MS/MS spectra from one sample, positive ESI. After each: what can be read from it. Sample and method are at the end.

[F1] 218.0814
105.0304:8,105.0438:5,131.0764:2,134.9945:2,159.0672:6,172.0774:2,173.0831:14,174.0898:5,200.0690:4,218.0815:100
Tentatively 2-(1-methyl-4-oxoquinolin-2-yl)acetic acid, Cn1c(CC(=O)O)cc(=O)c2ccccc21 (C12H11NO3, [M+H]+). A better scan would help confirm this. RT 92 s.
Annotated peaks: 218.0815 = C12H12NO3+ precursor; 200.0690 = C12H10NO2+ (H2O lost); 174.0898 = C11H12NO+ (CO2 lost)
Ranked candidates for C12H11NO3 [M+H]+: 2-(1-methyl-4-oxoquinolin-2-yl)acetic acid, Cn1c(CC(=O)O)cc(=O)c2ccccc21 51%; 2-(1-methyl-2-oxoquinolin-4-yl)acetic acid, Cn1c(=O)cc(CC(=O)O)c2ccccc21 6%; not listed 43%

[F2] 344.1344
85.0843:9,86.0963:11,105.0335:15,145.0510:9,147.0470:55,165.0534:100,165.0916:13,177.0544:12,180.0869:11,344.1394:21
Tentative composition C15H22NO8+. RT 93 s.
Annotated peaks: 180.0869 = C6H14NO5+; 177.0544 = C10H9O3+; 165.0916 = C10H13O2+; 165.0534 = C9H9O3+; 105.0335 = C7H5O+
Ranked candidates for C15H18O8 [M+NH4]+: Coumaroyl Hexoside, O=C(C=Cc1ccc(O)cc1)OC1OC(CO)C(O)C(O)C1O 5%; O=C(O)C=Cc1ccc(OC2OC(CO)C(O)C(O)C2O)cc1 5%; not listed 90%

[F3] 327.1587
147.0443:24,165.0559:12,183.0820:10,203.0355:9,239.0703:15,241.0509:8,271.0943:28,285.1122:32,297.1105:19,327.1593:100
Ion C20H23O4+, likely [M+H]+ of C20H22O4; structure open. RT 93 s.
Annotated peaks: 327.1593 = C20H23O4+ precursor; 297.1105 = C18H17O4+ (C2H6 lost); 285.1122 = C17H17O4+ (C3H6 lost); 271.0943 = C16H15O4+ (C4H8 lost); 241.0509 = C14H9O4+ (C6H14 lost); 239.0703 = C15H11O3+ (C5H12O lost); 203.0355 = C11H7O4+; 165.0559 = C9H9O3+; 147.0443 = C9H7O2+

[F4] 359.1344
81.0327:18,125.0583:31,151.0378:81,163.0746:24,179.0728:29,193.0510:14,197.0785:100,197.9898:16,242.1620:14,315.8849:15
Ion C16H23O9+, likely [M+H]+ of C16H22O9; structure open. Some main peaks are unassigned, so the spectrum may be mixed. RT 94 s.

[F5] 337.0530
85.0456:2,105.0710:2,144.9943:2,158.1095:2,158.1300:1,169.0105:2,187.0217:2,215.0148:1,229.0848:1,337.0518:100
Composition C13H14NaO9+; not identified further. Another ion of the same compound would help confirm this. RT 96 s.

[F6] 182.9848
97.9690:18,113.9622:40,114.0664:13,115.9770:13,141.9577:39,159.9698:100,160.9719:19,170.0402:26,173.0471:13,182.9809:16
Reads as inorganic or metal-containing ion. RT 97 s.

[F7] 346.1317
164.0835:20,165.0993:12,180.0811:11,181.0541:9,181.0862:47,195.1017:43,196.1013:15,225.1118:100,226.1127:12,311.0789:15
Tentative composition C15H24NO6S+. RT 97 s.
Annotated peaks: 225.1118 = C12H17O4+; 196.1013 = C7H18NO3S+; 195.1017 = C11H15O3+; 181.0862 = C10H13O3+; 181.0541 = C6H13O4S+; 180.0811 = C13H10N+
Ranked candidates for C15H23NO6S [M+H]+: COc1cc(C(CCO)SCC(N)C(=O)O)cc(OC)c1OC (in silico) 16%; not listed 84%

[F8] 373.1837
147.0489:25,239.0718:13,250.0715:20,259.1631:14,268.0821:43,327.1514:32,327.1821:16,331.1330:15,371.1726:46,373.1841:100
Tentative composition C16H30NaO8+. Another ion of the same compound would help confirm this. RT 99 s.

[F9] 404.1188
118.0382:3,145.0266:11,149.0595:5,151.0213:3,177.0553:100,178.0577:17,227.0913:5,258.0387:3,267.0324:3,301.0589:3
Likely O-Feruloylgalactaric acid, COc1cc(C=CC(=O)OC(C(=O)O)C(O)C(O)C(O)C(=O)O)ccc1O (C16H18O11, [M+NH4]+). RT 101 s.
Annotated peaks: 227.0913 = C11H15O5+; 177.0553 = C10H9O3+ feruloyl acylium; 149.0595 = C9H9O2+
Ranked candidates for C16H18O11 [M+NH4]+: O-Feruloylgalactaric acid, COc1cc(C=CC(=O)OC(C(=O)O)C(O)C(O)C(O)C(=O)O)ccc1O 78%; not listed 22%

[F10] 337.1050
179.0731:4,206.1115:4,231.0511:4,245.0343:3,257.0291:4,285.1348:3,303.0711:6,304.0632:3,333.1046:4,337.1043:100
Tentative composition C18H18NaO5+. A better scan would help confirm this. RT 103 s.

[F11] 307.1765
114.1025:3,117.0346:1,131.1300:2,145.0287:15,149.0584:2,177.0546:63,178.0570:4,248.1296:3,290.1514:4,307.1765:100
Likely Feruloyl agmatine, COc1cc(C=CC(=O)NCCCCNC(=N)N)ccc1O (C15H22N4O3, [M+H]+). RT 104 s.
Annotated peaks: 307.1765 = C15H23N4O3+ precursor; 290.1514 = C15H20N3O3+ (NH3 lost); 248.1296 = C14H18NO3+ (CH5N3 lost); 177.0546 = C10H9O3+ feruloyl acylium; 145.0287 = C9H5O2+; 114.1025 = C5H12N3+
Ranked candidates for C15H22N4O3 [M+H]+: Feruloyl agmatine, COc1cc(C=CC(=O)NCCCCNC(=N)N)ccc1O 77%; not listed 23%

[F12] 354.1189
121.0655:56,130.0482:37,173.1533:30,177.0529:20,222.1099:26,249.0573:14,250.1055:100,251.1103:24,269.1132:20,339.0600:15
Tentative composition C16H20NO8+. A better scan would help confirm this. RT 105 s.

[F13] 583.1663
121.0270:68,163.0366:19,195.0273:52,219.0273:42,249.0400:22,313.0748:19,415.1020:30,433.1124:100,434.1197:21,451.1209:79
Tentative composition C26H31O15+. RT 107 s.
Annotated peaks: 451.1209 = C21H23O11+; 433.1124 = C21H21O10+; 415.1020 = C21H19O9+; 313.0748 = C10H17O11+; 249.0400 = C12H9O6+; 219.0273 = C11H7O5+; 195.0273 = C9H7O5+; 121.0270 = C7H5O2+

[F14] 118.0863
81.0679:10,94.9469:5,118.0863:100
Tentative composition C5H12NO2+. A better scan would help confirm this. RT 108 s.

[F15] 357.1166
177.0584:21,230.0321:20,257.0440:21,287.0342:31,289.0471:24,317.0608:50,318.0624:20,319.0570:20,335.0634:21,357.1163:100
Composition C14H22NaO9+; not identified further. A better scan would help confirm this. Some main peaks are unassigned, so the spectrum may be mixed. RT 109 s.

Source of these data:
Species: Citrus sinensis
MS platform: maXis 4G
Study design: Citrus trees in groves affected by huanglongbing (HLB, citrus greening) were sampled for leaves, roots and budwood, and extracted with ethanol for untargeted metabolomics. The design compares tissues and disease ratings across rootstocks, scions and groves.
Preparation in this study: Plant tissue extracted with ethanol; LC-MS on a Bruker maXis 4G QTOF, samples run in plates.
Health: Survivor
Material: Budwood
Genotype: rootstock: Swingle
Strain: Hamlin
Hlb disease rating: 1
Title: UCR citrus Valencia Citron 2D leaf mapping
